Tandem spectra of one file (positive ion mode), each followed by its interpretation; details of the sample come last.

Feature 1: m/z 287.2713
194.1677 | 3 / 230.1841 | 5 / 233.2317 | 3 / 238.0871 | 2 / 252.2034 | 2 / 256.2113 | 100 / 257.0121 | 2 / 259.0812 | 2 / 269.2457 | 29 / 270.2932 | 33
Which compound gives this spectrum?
Ion formula probably C16H35N2O2+. A better scan would help confirm this. Some main peaks are unassigned, so the spectrum may be mixed. RT 182 s.

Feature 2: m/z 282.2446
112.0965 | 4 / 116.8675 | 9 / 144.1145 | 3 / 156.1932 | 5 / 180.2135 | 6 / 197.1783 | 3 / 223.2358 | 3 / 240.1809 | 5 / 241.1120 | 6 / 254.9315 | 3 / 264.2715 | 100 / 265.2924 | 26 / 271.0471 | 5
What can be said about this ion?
Ion formula probably C17H32NO2+. A better scan would help confirm this. Some main peaks are unassigned, so the spectrum may be mixed. RT 189 s.

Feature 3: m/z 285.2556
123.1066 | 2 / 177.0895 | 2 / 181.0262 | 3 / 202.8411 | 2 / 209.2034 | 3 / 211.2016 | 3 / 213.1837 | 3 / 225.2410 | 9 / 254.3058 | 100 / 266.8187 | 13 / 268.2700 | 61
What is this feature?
Ion formula probably C16H33N2O2+. A better scan would help confirm this. Some main peaks are unassigned, so the spectrum may be mixed. RT 190 s.

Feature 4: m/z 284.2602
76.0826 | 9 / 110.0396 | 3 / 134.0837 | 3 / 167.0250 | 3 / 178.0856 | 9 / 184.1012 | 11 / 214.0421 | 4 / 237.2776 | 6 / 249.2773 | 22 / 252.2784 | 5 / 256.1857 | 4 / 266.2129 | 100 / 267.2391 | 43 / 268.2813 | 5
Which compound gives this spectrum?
Ion formula probably C17H34NO2+. Some main peaks are unassigned, so the spectrum may be mixed. RT 190 s.

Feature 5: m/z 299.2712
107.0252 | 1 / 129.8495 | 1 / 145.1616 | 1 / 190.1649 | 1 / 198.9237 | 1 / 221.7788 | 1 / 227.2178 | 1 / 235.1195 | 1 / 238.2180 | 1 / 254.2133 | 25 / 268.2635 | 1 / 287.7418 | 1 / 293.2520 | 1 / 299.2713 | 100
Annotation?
Ion formula probably C17H35N2O2+. A better scan would help confirm this. (p = 0.75). RT 192 s.
Peak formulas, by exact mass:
  254.2133 C15H28NO2+ (loss of C2H7N)
  299.2713 C17H35N2O2+ (precursor)

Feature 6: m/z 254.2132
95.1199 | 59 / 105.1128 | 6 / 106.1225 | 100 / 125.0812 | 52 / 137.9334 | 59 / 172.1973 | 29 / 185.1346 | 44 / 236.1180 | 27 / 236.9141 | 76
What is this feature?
Ion formula probably C15H28NO2+. A better scan would help confirm this. Some main peaks are unassigned, so the spectrum may be mixed. RT 193 s.

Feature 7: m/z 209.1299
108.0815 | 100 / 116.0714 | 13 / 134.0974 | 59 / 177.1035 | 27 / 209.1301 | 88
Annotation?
Ion formula probably C11H17N2O2+. (p = 0.71). RT 197 s.
Peak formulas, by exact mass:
  108.0815 C7H10N+
  116.0714 C5H10NO2+ (loss of C6H7N)
  134.0974 C9H12N+ (loss of C2H5NO2)
  177.1035 C10H13N2O+ (loss of CH4O)
  209.1301 C11H17N2O2+ (precursor)

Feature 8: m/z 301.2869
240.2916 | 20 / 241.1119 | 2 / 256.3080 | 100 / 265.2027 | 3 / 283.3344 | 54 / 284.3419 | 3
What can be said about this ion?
The ion is C17H37N2O2+. A better scan would help confirm this. Some main peaks are unassigned, so the spectrum may be mixed. RT 198 s.

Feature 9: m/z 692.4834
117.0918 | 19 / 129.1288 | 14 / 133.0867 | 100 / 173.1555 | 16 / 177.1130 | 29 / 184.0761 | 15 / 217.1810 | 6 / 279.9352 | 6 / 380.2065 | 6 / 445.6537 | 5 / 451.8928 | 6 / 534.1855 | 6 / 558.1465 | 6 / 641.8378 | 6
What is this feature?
Low-mass fragments fit 133.0867 C6H13O3+, 117.0918 C6H13O2+. Possible markers: 133.0867 (polyethylene glycol unit). No confident formula. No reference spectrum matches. RT 200 s.

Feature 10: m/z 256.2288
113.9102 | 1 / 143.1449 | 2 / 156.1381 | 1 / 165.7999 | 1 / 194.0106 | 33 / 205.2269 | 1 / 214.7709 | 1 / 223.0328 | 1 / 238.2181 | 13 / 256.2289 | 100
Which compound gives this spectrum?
The ion is C15H30NO2+. A better scan would help confirm this. RT 201 s.

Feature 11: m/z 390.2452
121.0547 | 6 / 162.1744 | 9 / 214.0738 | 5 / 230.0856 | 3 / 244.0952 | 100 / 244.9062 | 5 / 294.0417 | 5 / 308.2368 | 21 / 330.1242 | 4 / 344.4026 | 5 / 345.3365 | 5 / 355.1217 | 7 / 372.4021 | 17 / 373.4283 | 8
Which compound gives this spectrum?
Ion formula probably C26H32NO2+. A better scan would help confirm this. Some main peaks are unassigned, so the spectrum may be mixed. RT 204 s.

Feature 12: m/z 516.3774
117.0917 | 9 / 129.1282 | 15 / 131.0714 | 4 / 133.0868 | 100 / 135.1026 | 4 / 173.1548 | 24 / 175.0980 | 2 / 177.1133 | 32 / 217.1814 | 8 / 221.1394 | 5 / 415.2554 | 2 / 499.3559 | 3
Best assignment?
[M+NH4]+ of C24H50O10; best candidate, uncertain: CCCCCCOCCOCCOCCOCCOCCOCCOCCOCCOCCO. Likely class: Organooxygen compounds. (p = 0.62). RT 205 s.
Possible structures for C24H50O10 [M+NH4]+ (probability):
  CCCCCCOCCOCCOCCOCCOCCOCCOCCOCCOCCO, p=0.62
  CCC(C)CCOCCOCCOCCOCCOCCOCCOCCOCCOCCO (in silico), p=0.03
  something else, p=0.35
Peak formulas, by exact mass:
  117.0917 C6H13O2+
  129.1282 C8H17O+
  131.0714 C6H11O3+
  133.0868 C6H13O3+
  173.1548 C10H21O2+
  177.1133 C8H17O4+
  217.1814 C12H25O3+
  221.1394 C10H21O5+

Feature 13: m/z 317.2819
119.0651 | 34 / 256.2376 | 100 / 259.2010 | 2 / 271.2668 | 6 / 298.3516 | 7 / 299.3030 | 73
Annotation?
The ion is C17H37N2O3+. A better scan would help confirm this. Some main peaks are unassigned, so the spectrum may be mixed. RT 206 s.

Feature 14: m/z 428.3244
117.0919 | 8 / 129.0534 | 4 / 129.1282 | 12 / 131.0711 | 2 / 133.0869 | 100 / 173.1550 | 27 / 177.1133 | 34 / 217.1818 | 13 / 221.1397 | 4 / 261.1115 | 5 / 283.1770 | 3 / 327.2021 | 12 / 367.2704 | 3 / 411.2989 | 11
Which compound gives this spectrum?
[M+NH4]+ of C20H42O8; best candidate, uncertain: CCCCCCOCCOCCOCCOCCOCCOCCOCCO. Likely class: Organooxygen compounds. (p = 0.51). RT 209 s.
Possible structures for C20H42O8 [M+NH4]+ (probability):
  CCCCCCOCCOCCOCCOCCOCCOCCOCCO, p=0.51
  CCC(C)CCOCCOCCOCCOCCOCCOCCOCCO, p=0.10
  CC(C)(C)CCOCCOCCOCCOCCOCCOCCOCCO, p=0.06
  CCCC(C)COCCOCCOCCOCCOCCOCCOCCO, p=0.03
  something else, p=0.30
Peak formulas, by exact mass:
  117.0919 C6H13O2+
  129.1282 C8H17O+
  133.0869 C6H13O3+
  173.1550 C10H21O2+
  177.1133 C8H17O4+
  217.1818 C12H25O3+
  221.1397 C10H21O5+
  411.2989 C20H43O8+ (loss of NH3)

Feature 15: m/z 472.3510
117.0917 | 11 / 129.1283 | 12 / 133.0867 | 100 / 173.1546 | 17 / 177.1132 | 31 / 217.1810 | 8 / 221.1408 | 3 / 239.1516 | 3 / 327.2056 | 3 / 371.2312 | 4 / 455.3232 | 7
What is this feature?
[M+NH4]+ of C22H46O9; best candidate, uncertain: CCCCCCOCCOCCOCCOCCOCCOCCOCCOCCO. Likely class: Organooxygen compounds. (p = 0.65). RT 215 s.
Possible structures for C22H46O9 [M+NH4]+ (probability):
  CCCCCCOCCOCCOCCOCCOCCOCCOCCOCCO, p=0.65
  CCC(C)CCOCCOCCOCCOCCOCCOCCOCCOCCO, p=0.08
  something else, p=0.27
Peak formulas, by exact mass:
  117.0917 C6H13O2+
  129.1283 C8H17O+
  133.0867 C6H13O3+
  173.1546 C10H21O2+
  177.1132 C8H17O4+
  217.1810 C12H25O3+
  455.3232 C22H47O9+ (loss of NH3)

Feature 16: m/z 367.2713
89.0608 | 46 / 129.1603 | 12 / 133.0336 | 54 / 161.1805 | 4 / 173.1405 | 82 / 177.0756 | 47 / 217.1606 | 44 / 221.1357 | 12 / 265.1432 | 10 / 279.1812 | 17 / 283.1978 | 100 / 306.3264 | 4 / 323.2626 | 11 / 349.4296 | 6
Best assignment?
The ion is C18H39O7+. A better scan would help confirm this. Some main peaks are unassigned, so the spectrum may be mixed. RT 216 s.

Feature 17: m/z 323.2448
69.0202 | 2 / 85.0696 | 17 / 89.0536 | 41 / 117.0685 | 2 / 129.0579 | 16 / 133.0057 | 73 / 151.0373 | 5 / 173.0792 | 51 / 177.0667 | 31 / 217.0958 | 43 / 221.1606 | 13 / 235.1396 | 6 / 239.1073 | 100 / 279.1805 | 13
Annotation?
The ion is C16H35O6+. A better scan would help confirm this. Some main peaks are unassigned, so the spectrum may be mixed. RT 219 s.

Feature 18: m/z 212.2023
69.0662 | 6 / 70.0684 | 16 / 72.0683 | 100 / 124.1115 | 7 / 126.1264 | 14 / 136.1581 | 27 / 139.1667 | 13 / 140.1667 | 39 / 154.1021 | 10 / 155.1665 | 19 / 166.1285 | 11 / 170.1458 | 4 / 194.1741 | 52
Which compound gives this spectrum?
Ion formula probably C13H26NO+. A better scan would help confirm this. Some main peaks are unassigned, so the spectrum may be mixed. RT 222 s.

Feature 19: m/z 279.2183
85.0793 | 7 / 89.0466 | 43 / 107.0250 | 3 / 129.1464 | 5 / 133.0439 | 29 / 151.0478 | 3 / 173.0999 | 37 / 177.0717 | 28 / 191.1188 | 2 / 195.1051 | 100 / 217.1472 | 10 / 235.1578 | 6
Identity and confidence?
The ion is C14H31O5+. A better scan would help confirm this. Some main peaks are unassigned, so the spectrum may be mixed. RT 223 s.

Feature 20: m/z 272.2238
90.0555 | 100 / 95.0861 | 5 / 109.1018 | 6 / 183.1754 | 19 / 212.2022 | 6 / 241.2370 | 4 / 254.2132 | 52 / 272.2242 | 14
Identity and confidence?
Tentatively 3-(dodecanoylamino)propanoic acid, CCCCCCCCCCCC(=O)NCCC(=O)O or a related isomer (C15H29NO3, [M+H]+). Likely class: Fatty Acyls. (p = 0.70). RT 226 s.
Possible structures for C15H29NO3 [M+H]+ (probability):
  3-(dodecanoylamino)propanoic acid, CCCCCCCCCCCC(=O)NCCC(=O)O, p=0.70
  N-Dodecanoyl-N-methylglycine, CCCCCCCCCCCC(=O)N(C)CC(=O)O, p=0.03
  something else, p=0.27
Peak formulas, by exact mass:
  90.0555 C3H8NO2+
  95.0861 C7H11+
  109.1018 C8H13+
  183.1754 C12H23O+ (loss of C3H7NO2)
  212.2022 C13H26NO+ (loss of C2H4O2)
  254.2132 C15H28NO2+ (loss of H2O)
  272.2242 C15H30NO3+ (precursor)

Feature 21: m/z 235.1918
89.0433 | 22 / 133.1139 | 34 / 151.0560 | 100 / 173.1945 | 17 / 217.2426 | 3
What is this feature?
Ion formula probably C12H27O4+. A better scan would help confirm this. Some main peaks are unassigned, so the spectrum may be mixed. RT 227 s.

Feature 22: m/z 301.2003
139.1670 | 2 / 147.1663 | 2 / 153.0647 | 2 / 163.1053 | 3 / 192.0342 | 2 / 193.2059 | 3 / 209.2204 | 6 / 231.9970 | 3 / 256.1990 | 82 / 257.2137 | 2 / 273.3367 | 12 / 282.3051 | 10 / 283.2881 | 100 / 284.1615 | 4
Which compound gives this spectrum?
The ion is C14H30NaO5+. This ion alone may not settle the call. Some main peaks are unassigned, so the spectrum may be mixed. RT 228 s.

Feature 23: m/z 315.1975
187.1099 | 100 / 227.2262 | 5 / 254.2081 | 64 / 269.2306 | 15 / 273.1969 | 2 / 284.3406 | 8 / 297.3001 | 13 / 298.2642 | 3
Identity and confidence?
Ion formula probably C20H27O3+. A better scan would help confirm this. RT 229 s.

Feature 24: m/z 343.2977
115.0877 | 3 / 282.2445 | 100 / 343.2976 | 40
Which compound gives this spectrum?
Ion formula probably C19H39N2O3+. (p = 0.75). RT 230 s.
Peak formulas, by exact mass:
  282.2445 C17H32NO2+ (loss of C2H7NO)
  343.2976 C19H39N2O3+ (precursor)

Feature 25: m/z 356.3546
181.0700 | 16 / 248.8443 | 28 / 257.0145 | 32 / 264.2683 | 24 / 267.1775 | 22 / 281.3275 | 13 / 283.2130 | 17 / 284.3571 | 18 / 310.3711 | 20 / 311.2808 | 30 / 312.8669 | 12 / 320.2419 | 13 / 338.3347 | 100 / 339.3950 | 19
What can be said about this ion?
Ion formula probably C22H46NO2+. Some main peaks are unassigned, so the spectrum may be mixed. RT 232 s.

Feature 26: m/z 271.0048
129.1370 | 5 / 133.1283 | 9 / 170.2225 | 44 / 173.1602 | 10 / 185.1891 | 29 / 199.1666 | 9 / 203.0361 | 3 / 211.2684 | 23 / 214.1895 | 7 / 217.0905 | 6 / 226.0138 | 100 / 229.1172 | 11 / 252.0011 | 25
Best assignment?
Reads as inorganic or metal-containing ion. A better scan would help confirm this. (p = 0.78). RT 233 s.

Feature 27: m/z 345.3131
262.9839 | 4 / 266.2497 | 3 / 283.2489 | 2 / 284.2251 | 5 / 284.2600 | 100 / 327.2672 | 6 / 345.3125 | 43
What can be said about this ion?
Ion formula probably C19H41N2O3+. (p = 0.54). RT 234 s.
Possible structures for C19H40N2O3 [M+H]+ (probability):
  C[N+](C)([O-])CCCNC(=O)CCCCCCCCCCCCCO (in silico), p=0.13
  something else, p=0.87
Peak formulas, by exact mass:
  284.2600 C17H34NO2+ (loss of C2H7NO)
  345.3125 C19H41N2O3+ (precursor)

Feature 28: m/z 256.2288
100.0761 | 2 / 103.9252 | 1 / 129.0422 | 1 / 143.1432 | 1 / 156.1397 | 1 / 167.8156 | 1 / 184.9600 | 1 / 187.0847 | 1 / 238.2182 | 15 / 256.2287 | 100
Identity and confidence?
Ion formula probably C15H30NO2+. (p = 0.74). RT 237 s.
Peak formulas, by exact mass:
  100.0761 C5H10NO+
  143.1432 C9H19O+
  156.1397 C9H18NO+
  238.2182 C15H28NO+ (loss of H2O)
  256.2287 C15H30NO2+ (precursor)

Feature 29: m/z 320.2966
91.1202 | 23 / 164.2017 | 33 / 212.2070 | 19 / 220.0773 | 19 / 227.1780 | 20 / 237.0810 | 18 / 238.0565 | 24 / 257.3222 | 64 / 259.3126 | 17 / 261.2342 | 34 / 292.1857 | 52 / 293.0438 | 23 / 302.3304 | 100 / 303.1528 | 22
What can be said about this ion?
Ion formula probably C21H38NO+. A better scan would help confirm this. Some main peaks are unassigned, so the spectrum may be mixed. RT 238 s.

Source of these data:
Organism or sample type: Homo sapiens
Acquired on: LTQ Orbitrap Velos
Preparation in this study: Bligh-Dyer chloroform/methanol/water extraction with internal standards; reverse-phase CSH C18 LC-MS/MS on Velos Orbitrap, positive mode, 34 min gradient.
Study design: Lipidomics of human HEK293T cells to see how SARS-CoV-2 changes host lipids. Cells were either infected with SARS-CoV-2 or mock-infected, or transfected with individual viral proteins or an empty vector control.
Sample: material: cells; treatment: viral protein NSP4 plasmid; strain: HEK293T; time: 48 h
Title: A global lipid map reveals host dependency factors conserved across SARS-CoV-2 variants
